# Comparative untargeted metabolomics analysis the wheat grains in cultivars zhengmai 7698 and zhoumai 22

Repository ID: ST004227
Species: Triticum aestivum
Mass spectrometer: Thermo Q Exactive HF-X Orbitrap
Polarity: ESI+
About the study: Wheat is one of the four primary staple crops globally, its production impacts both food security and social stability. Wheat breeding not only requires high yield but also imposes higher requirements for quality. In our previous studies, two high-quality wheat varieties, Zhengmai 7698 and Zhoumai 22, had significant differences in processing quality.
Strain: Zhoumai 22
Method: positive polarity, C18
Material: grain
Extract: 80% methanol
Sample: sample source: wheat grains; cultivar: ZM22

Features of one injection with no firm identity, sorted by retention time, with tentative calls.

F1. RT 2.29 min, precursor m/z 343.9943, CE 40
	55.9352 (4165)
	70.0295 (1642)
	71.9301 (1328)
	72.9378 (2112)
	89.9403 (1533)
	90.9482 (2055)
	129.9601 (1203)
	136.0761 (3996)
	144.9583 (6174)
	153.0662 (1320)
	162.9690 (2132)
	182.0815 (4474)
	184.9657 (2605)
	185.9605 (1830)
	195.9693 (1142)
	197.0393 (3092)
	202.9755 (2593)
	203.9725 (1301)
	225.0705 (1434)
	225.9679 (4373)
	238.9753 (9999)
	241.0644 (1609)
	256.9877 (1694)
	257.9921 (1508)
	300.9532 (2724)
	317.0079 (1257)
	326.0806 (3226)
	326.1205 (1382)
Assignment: Probably not a sample metabolite as such: iron adduct ion, FeC10H12N2O8+. Confidence 0.67. The spectrum may be mixed.

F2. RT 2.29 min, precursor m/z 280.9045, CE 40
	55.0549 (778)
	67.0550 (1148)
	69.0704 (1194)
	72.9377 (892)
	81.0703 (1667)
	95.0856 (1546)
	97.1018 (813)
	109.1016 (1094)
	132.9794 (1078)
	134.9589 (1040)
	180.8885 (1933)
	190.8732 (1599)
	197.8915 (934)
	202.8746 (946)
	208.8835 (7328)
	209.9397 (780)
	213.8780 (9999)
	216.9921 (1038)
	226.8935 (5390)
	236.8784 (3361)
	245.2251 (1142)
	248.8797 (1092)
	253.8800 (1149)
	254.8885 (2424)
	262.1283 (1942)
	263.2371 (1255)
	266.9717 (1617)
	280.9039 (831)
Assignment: Likely inorganic or metal-containing ion. Confidence 0.80. The spectrum may be mixed.

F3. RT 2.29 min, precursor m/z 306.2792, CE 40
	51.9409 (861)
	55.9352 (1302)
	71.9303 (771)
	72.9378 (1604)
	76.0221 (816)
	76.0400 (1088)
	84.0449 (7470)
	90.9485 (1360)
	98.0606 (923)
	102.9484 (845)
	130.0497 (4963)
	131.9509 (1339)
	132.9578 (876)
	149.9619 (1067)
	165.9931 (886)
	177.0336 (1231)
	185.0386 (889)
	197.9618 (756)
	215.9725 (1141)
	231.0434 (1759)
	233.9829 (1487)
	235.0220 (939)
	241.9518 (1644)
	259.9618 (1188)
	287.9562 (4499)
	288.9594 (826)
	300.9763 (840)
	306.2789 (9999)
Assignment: Low-mass fragments fit 98.0606 C5H8NO+, 84.0449 C4H6NO+, 76.0400 C2H6NO2+. Often a marker: 84.0449 (glutamate or glutamine fragment); isomers are possible. The spectrum may be mixed.

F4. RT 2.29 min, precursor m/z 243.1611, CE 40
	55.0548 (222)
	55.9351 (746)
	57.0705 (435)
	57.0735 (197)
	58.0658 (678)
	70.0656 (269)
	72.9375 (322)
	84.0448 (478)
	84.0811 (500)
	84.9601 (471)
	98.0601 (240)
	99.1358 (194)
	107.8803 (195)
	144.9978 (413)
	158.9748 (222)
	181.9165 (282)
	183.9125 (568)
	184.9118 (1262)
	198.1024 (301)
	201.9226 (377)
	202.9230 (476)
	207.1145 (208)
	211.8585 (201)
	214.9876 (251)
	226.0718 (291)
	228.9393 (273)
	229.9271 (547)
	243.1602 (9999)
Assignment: Low-mass fragments fit 84.0811 C5H10N+, 70.0656 C4H8N+, 58.0658 C3H8N+, 57.0705 C4H9+, 55.0548 C4H7+. Often a marker: 84.0811 (lysine or pipecolate immonium), 70.0656 (proline immonium); isomers are possible. The spectrum may be mixed.

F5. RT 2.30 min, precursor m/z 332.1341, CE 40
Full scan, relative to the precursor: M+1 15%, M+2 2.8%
	69.0342 (455) <C4H5O+>
	85.0290 (596) <C4H5O2+>
	106.0653 (378) <C7H8N+>
	108.0811 (8368) <C7H10N+>
	124.0759 (1064) <C7H10NO+>
	134.0601 (834) <C8H8NO+>
	136.0757 (1265) <C8H10NO+>
	152.0706 (7284) <C8H10NO2+>
	153.0742 (363)
	170.0813 (895) <C8H12NO3+>
	314.1233 (3703) <C14H20NO7+ (H2O lost)>
	332.1339 (9999) <C14H22NO8+ (precursor)>
Assignment: Tentatively Pyridoxine + O-Hex, Cc1ncc(COC2OC(CO)C(O)C(O)C2O)c(CO)c1O or a related isomer (C14H21NO8, [M+H]+). Confidence 0.68.
Ranked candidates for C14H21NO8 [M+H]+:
- Pyridoxine + O-Hex, Cc1ncc(COC2OC(CO)C(O)C(O)C2O)c(CO)c1O (0.24)
- Cc1ncc(COCC2OC(O)C(O)C(O)C2O)c(CO)c1O (0.06)
- Cc1ncc(COC2(CO)OC(CO)C(O)C2O)c(CO)c1O (0.04)
- other (0.66)

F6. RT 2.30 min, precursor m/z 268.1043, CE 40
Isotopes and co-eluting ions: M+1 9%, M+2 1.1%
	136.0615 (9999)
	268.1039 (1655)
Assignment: [M+H]+ of C10H13N5O4, probably Adenosine, Nc1ncnc2c1ncn2C1OC(CO)C(O)C1O. Confidence 0.75.
Ranked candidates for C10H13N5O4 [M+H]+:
- Adenosine, Nc1ncnc2c1ncn2C1OC(CO)C(O)C1O (0.75)
- other (0.25)

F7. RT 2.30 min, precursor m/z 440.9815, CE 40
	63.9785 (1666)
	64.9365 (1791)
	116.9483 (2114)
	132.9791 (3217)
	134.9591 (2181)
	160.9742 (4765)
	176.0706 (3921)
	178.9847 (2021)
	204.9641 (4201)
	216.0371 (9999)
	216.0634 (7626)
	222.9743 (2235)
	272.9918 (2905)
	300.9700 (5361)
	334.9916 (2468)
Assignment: Likely inorganic or metal-containing ion. Confidence 0.65.

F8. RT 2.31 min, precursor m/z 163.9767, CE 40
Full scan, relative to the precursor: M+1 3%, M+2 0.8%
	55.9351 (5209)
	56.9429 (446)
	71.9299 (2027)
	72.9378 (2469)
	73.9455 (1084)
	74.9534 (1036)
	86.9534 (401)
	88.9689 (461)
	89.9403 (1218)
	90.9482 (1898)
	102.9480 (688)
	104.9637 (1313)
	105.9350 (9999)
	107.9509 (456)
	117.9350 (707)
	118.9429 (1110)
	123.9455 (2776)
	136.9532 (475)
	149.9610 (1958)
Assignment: Likely inorganic or metal-containing ion. Confidence 0.80.

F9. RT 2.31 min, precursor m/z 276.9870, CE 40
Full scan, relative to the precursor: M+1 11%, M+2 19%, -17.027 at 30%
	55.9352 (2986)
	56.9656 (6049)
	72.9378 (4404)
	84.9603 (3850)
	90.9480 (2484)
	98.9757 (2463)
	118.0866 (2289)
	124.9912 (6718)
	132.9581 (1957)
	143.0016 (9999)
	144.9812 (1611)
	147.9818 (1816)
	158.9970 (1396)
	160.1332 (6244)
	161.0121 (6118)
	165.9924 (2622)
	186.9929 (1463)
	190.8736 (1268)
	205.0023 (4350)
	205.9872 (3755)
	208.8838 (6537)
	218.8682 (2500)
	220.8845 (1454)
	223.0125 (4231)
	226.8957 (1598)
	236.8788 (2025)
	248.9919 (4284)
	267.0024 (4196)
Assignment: Probably not a sample metabolite as such: calcium adduct ion, CaC7H9O9+. This scan alone may not settle the call. Confidence 0.79.

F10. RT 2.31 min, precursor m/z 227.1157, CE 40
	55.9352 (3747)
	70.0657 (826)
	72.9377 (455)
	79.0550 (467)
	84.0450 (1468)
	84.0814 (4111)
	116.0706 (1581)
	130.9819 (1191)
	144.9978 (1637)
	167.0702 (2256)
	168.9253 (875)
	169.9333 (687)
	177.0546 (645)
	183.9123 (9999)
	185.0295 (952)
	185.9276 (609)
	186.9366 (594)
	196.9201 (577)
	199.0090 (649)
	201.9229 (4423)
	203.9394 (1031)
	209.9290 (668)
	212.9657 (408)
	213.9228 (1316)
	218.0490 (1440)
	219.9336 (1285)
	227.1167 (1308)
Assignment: Ion formula C12H16N2NaO+; adduct and structure open. Another ion of the same compound would help confirm this. Some main peaks are unassigned, so the spectrum may be mixed. The spectrum may be mixed.

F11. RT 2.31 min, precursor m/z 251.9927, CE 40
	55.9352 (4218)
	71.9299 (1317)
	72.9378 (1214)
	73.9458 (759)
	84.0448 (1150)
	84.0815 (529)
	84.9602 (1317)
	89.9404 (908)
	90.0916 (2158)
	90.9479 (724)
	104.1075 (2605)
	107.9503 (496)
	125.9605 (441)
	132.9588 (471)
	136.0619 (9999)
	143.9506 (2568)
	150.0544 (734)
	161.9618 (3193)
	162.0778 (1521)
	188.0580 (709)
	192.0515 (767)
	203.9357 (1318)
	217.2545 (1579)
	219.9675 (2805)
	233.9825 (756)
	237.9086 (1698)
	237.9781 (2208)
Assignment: Likely inorganic or metal-containing ion. Confidence 0.80. The spectrum may be mixed.

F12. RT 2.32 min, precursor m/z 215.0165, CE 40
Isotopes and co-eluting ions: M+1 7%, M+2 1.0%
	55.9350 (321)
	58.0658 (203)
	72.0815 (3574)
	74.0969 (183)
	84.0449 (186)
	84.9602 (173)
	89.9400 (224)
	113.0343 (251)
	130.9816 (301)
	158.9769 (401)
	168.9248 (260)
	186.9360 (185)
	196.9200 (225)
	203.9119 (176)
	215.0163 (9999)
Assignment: Ion formula C6H8NaO7+; adduct and structure open.

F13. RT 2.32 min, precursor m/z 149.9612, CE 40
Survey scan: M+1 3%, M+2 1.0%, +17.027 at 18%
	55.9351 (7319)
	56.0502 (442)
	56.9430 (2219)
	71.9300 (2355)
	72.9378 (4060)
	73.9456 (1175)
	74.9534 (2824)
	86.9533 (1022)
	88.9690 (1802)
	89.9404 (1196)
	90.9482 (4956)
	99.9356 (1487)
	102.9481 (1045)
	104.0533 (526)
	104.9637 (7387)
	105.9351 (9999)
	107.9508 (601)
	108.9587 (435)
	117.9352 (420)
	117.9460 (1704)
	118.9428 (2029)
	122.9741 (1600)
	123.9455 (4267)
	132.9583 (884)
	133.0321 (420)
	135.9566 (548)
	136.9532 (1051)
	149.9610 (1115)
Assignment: Likely inorganic or metal-containing ion. Confidence 0.80.

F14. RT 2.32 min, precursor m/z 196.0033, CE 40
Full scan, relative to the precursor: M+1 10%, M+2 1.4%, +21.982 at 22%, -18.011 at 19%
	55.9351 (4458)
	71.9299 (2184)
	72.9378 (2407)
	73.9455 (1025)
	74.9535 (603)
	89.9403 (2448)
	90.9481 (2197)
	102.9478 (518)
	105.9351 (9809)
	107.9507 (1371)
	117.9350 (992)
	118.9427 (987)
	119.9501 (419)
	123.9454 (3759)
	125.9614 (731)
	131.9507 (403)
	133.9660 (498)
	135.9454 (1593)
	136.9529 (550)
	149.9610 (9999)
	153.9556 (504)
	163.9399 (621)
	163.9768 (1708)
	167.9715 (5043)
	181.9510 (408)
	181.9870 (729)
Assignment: Likely inorganic or metal-containing ion. Confidence 0.80.

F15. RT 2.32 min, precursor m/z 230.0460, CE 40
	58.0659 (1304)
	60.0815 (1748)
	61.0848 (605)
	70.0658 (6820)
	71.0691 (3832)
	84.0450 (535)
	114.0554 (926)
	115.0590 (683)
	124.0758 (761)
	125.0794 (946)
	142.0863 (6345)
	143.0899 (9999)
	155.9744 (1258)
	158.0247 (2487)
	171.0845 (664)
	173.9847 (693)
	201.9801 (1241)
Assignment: Not annotated. The spectrum may be mixed.

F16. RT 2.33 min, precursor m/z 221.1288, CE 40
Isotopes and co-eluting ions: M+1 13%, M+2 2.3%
	58.0658 (2817) <C3H8N+>
	72.9378 (134)
	74.0605 (137) <C3H8NO+>
	90.9480 (132)
	104.1072 (455)
	130.0650 (306) <C9H8N+ (C3H9NO2 lost)>
	132.0443 (178) <C8H6NO+ (C4H11NO lost)>
	148.0757 (188) <C9H10NO+ (C3H7NO lost)>
	157.0761 (139) <C10H9N2+ (C2H8O2 lost)>
	158.0601 (418) <C10H8NO+ (C2H9NO lost)>
	160.0756 (204) <C10H10NO+ (C2H7NO lost)>
	174.9915 (151)
	175.0866 (567) <C10H11N2O+ (C2H6O lost)>
	218.9965 (113)
	221.1282 (9999) <C12H17N2O2+ (precursor)>
Assignment: Ion C12H17N2O2+, likely [M+H]+ of C12H16N2O2; structure open. Confidence 0.77.
Ranked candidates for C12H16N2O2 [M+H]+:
- O=c1cccc2n1CC1CC2CN(CO)C1 (0.46)
- C[N+]1([O-])CC2CC(C1)c1cccc(=O)n1C2 (0.03)
- other (0.51)

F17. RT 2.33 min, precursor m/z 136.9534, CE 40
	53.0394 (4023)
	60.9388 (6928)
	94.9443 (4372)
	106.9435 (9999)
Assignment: Likely inorganic or metal-containing ion. Confidence 0.65. The spectrum may be mixed.

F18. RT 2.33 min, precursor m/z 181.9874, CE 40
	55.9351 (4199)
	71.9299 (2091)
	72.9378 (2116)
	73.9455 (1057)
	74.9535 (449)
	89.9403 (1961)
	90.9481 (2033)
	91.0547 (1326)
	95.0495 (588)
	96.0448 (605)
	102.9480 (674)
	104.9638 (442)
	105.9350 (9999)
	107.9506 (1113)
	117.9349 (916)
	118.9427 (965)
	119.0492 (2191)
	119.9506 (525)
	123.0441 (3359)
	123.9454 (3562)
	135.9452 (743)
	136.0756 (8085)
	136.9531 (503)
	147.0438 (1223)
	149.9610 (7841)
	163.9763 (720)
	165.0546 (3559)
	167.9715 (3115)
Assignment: Likely inorganic or metal-containing ion. Confidence 0.80. The spectrum may be mixed.

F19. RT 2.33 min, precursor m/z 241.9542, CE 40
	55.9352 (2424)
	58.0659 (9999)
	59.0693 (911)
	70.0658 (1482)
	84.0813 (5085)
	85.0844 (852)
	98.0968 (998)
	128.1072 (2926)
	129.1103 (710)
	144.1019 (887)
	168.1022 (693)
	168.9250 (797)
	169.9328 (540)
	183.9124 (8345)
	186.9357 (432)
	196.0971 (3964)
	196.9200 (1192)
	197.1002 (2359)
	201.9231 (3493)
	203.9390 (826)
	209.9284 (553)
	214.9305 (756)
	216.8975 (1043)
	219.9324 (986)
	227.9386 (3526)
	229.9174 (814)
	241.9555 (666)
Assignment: Probably not a sample metabolite as such: iron adduct ion, FeC4H10O6S+. Confidence 0.90. The spectrum may be mixed.
